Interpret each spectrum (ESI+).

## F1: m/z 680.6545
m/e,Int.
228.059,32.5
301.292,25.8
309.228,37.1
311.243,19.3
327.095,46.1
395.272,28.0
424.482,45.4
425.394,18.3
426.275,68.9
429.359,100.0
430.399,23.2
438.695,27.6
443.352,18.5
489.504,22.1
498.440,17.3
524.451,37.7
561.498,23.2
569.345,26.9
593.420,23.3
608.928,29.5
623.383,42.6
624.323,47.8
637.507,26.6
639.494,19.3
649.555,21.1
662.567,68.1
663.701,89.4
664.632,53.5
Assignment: Best ion formula, uncertain: C43H86NO4+. A better scan would help confirm this. Some main peaks are unassigned, so the spectrum may be mixed. RT = 3980 s

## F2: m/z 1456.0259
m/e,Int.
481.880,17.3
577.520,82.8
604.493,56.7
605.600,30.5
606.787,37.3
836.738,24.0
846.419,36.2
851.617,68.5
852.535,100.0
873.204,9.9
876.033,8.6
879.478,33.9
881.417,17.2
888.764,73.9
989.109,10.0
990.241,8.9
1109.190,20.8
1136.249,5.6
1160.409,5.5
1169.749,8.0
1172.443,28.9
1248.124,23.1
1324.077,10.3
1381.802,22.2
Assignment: Best ion formula, uncertain: C81H149O17P2+. This ion alone may not settle the call. Some main peaks are unassigned, so the spectrum may be mixed. RT = 3956 s

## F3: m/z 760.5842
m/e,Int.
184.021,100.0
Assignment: Best ion formula, uncertain: C42H83NO8P+. A better scan would help confirm this. RT = 3973 s

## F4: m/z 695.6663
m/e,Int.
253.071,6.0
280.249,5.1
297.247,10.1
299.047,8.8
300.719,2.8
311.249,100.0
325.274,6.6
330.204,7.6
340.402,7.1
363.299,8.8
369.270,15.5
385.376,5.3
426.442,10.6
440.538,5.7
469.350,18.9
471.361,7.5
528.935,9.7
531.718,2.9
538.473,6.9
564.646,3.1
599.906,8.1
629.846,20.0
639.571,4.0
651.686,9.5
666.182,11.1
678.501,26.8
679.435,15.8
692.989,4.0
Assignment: Best ion formula, uncertain: C43H87N2O4+. This ion alone may not settle the call. RT = 3970 s

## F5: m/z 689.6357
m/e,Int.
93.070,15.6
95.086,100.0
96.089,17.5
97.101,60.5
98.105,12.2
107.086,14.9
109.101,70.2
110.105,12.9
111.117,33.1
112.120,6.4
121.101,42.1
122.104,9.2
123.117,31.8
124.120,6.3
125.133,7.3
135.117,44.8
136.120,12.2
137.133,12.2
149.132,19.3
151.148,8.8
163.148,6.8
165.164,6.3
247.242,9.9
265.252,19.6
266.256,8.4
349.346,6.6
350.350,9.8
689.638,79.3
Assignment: Small ions: 165.164 C12H21+, 163.148 C12H19+, 151.148 C11H19+, 149.132 C11H17+, 137.133 C10H17+, 135.117 C10H15+, 125.133 C9H17+, 123.117 C9H15+, 121.101 C9H13+, 111.117 C8H15+, 109.101 C8H13+, 107.086 C8H11+, 97.101 C7H13+, 95.086 C7H11+, 93.070 C7H9+. Ranked ion formulas (unconfirmed): C47H81N2O+, score 0.19. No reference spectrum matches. RT = 3967 s

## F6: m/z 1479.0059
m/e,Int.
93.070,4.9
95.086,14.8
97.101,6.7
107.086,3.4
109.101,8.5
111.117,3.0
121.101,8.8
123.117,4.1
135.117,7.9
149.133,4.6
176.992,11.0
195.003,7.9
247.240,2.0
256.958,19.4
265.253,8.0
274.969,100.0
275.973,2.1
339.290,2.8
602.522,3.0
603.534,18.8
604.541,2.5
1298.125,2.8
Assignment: Tentatively the lipid CL 72:5 (C81H148O17P2, [M+Na]+). The selected precursor is its M+1 isotope peak. RT = 3991 s

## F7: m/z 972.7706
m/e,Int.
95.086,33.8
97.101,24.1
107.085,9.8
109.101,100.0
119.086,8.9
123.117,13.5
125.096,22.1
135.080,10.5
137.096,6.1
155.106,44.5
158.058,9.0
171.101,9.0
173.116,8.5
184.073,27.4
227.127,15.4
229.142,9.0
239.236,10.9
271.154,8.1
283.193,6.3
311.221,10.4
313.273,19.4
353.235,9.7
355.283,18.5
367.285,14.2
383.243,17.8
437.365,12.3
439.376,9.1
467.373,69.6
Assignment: Small ions: 155.106 C9H15O2+, 137.096 C9H13O+, 125.096 C8H13O+, 123.117 C9H15+, 119.086 C9H11+, 109.101 C8H13+, 107.085 C8H11+, 97.101 C7H13+, 95.086 C7H11+. Formula: undetermined. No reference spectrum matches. RT = 3980 s

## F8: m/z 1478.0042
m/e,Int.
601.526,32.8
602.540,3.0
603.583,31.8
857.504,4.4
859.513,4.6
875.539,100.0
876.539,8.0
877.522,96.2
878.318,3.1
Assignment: Best ion formula, uncertain: C81H148NaO17P2+. A better scan would help confirm this. Some main peaks are unassigned, so the spectrum may be mixed. RT = 3962 s

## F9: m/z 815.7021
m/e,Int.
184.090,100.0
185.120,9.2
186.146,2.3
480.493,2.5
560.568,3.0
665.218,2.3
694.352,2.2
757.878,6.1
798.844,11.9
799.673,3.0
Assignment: Best ion formula, uncertain: C47H96N2O6P+. A better scan would help confirm this. RT = 3950 s

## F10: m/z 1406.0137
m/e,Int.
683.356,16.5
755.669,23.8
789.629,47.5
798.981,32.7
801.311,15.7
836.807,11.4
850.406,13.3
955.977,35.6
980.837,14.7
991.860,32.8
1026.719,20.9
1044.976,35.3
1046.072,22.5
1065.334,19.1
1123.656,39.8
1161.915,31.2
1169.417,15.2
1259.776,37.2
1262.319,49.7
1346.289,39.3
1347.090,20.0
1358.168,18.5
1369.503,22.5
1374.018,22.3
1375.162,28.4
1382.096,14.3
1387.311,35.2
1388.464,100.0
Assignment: Best ion formula, uncertain: C77H147O17P2+. This ion alone may not settle the call. RT = 3996 s

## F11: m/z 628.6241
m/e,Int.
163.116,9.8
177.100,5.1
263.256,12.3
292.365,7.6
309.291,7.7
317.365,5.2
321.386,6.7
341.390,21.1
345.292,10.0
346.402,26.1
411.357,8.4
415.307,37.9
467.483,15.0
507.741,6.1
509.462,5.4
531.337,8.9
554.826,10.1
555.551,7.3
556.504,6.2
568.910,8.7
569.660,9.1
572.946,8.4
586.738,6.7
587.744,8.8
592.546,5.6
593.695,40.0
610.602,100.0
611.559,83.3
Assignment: Best ion formula, uncertain: C39H82NO4+. A better scan would help confirm this. RT = 3973 s

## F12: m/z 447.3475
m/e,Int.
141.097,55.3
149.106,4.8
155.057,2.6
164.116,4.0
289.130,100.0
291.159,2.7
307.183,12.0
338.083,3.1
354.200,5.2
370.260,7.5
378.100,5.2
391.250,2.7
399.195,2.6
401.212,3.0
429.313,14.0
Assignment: Best ion formula, uncertain: C28H47O4+. A better scan would help confirm this. Some main peaks are unassigned, so the spectrum may be mixed. RT = 3983 s

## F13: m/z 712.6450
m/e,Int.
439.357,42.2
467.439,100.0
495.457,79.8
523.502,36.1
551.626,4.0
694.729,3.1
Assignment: Ion formula C43H86NO6+; adduct and structure open. Some main peaks are unassigned, so the spectrum may be mixed. RT = 3991 s

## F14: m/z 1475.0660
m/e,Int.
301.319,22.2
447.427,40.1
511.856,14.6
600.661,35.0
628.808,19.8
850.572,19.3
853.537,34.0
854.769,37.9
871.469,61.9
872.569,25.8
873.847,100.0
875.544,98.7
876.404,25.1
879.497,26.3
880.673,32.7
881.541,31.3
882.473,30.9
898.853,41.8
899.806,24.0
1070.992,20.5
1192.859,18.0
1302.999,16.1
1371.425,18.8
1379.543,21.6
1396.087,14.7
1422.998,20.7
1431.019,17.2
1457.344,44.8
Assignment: Best ion formula, uncertain: C81H154NO17P2+. This ion alone may not settle the call. Some main peaks are unassigned, so the spectrum may be mixed. RT = 3990 s

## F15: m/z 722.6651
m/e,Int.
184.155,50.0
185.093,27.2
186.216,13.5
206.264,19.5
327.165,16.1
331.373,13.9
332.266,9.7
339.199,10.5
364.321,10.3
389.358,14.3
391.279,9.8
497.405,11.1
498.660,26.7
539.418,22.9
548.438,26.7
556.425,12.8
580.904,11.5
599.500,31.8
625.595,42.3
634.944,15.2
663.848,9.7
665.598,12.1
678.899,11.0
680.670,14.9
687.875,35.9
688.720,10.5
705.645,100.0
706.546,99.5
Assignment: Best ion formula, uncertain: C45H88NO5+. A better scan would help confirm this. Some main peaks are unassigned, so the spectrum may be mixed. RT = 3956 s

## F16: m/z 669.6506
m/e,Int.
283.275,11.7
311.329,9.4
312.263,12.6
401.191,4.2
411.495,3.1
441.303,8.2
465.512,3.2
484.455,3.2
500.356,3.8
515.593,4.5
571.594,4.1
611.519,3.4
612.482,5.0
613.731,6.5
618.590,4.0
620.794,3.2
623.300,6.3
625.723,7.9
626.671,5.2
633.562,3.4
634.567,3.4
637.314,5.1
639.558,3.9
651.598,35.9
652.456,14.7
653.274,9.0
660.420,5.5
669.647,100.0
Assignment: Best ion formula, uncertain: C41H85N2O4+. This ion alone may not settle the call. RT = 3979 s

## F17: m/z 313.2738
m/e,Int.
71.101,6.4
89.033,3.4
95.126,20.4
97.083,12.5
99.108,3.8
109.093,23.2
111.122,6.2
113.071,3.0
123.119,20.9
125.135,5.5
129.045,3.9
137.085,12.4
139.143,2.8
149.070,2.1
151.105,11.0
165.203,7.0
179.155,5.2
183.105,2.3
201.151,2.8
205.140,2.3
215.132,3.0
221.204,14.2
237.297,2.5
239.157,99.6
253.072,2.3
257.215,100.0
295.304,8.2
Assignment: Best ion formula, uncertain: C19H37O3+. A better scan would help confirm this. Some main peaks are unassigned, so the spectrum may be mixed. RT = 3964 s

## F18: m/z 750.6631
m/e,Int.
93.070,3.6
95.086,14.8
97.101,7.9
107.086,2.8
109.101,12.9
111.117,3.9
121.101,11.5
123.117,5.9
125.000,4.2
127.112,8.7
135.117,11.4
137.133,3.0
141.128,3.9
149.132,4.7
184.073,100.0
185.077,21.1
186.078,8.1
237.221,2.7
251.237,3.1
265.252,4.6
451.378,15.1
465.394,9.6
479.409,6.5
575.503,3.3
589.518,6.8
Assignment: Small ions: 135.117 C10H15+, 127.112 C8H15O+, 123.117 C9H15+, 121.101 C9H13+, 109.101 C8H13+, 97.101 C7H13+, 95.086 C7H11+. Formula: undetermined. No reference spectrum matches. RT = 3974 s

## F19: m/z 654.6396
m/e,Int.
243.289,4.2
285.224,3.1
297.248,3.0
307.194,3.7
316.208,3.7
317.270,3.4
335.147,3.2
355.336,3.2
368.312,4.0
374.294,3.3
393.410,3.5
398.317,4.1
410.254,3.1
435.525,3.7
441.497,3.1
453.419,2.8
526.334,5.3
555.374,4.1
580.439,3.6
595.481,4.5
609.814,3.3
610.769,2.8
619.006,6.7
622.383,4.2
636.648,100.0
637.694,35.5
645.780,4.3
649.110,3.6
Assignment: Best ion formula, uncertain: C41H84NO4+. RT = 3964 s

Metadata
Organism or sample type: Homo sapiens
Mass spectrometer: LTQ Orbitrap Velos
Preparation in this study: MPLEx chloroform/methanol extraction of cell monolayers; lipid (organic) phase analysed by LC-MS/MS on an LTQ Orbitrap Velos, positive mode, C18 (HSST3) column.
Time: 36 h
Strain: Calu-3
Treatment: mock infection
Extract: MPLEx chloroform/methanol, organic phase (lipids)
Material: cultured lung cells, lipid extract
Method: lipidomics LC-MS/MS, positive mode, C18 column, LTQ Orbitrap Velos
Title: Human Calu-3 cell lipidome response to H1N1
